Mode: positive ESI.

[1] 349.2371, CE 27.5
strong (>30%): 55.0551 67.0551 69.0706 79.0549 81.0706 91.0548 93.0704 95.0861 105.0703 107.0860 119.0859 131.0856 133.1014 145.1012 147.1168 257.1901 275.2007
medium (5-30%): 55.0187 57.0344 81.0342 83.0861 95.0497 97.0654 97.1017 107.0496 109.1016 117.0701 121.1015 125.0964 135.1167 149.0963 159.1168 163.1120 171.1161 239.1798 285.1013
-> Fragments with one fitting formula: 145.1012 C11H13+, 107.0860 C8H11+, 105.0703 C8H9+. Tentative formulas, best first: C21H33O4+ (score 0.83, explains 90%). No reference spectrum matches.

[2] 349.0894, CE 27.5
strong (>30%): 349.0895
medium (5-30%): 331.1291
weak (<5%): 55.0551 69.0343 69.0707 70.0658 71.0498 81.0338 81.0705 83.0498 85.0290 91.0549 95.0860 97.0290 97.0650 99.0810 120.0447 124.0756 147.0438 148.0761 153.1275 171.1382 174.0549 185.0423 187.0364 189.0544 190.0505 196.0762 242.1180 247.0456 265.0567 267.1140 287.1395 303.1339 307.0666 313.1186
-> Losses from the precursor: C6H10O5 to 187.0364. Fragments with one fitting formula: 99.0810 C6H11O+, 83.0498 C5H7O+, 81.0705 C6H9+. Formula: undetermined. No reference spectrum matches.

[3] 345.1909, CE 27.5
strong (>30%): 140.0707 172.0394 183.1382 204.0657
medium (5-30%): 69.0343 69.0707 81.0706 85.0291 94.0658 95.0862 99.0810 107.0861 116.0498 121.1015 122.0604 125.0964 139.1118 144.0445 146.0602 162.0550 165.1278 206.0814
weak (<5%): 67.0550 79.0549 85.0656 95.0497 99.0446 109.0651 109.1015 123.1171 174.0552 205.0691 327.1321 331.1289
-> Losses from the precursor: C6H10O5 to 183.1382. Fragments with one fitting formula: 140.0707 C7H10NO2+, 122.0604 C7H8NO+, 81.0706 C6H9+. Formula: undetermined. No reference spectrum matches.

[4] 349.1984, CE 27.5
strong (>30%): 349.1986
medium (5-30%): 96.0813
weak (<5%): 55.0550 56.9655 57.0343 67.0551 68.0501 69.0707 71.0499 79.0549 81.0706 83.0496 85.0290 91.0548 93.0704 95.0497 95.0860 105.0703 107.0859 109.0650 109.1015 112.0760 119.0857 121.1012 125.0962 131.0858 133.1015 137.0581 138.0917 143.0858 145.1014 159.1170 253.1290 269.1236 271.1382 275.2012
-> C18H30NaO5+; most likely C18H30O5 as [M+Na]+. No structure assigned. (p = 0.77).

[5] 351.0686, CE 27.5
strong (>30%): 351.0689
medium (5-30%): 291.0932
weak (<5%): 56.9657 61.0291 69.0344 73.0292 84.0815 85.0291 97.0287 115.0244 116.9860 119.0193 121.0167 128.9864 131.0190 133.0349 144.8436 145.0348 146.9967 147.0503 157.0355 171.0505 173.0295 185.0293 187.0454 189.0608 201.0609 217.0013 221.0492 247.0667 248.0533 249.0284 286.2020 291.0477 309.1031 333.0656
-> Losses from the precursor: C2H4O2 to 291.0477. Fragments with one fitting formula: 85.0291 C4H5O2+, 84.0815 C5H10N+, 61.0291 C2H5O2+. Possible markers: 84.0815 (lysine or pipecolate immonium). Formula: undetermined. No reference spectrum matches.

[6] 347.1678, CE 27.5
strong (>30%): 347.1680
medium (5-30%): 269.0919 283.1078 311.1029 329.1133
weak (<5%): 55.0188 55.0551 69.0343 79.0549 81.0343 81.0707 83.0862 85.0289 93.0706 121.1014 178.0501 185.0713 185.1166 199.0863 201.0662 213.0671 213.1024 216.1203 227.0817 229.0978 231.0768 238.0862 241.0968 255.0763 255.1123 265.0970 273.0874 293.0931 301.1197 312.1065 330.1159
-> Probably not a sample metabolite as such: calcium adduct ion, CaC14H31N2O3S+. (p = 0.51).

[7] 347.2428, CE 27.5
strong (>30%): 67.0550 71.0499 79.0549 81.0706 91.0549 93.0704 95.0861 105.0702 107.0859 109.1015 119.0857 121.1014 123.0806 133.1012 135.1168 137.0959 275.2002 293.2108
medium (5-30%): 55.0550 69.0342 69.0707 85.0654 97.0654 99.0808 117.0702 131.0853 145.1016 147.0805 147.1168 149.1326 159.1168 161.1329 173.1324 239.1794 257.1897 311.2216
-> Losses from the precursor: 2 H2O to 311.2216, 3 H2O to 293.2108. A weak lead: FA 18:1;O4, C18H34O6, [M+H]+. (p = 0.51).

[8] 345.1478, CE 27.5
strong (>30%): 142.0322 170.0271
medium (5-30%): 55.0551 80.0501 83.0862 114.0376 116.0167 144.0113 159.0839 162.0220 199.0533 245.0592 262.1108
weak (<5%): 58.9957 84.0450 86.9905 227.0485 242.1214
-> Best ion formula, uncertain: C15H25N2O5S+. (p = 0.73).

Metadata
Source given for the study: Causonis japonica
Instrument: Q Exactive
Project: Reference metabolome of Causonis japonica, several tissues, redundant spectra removed
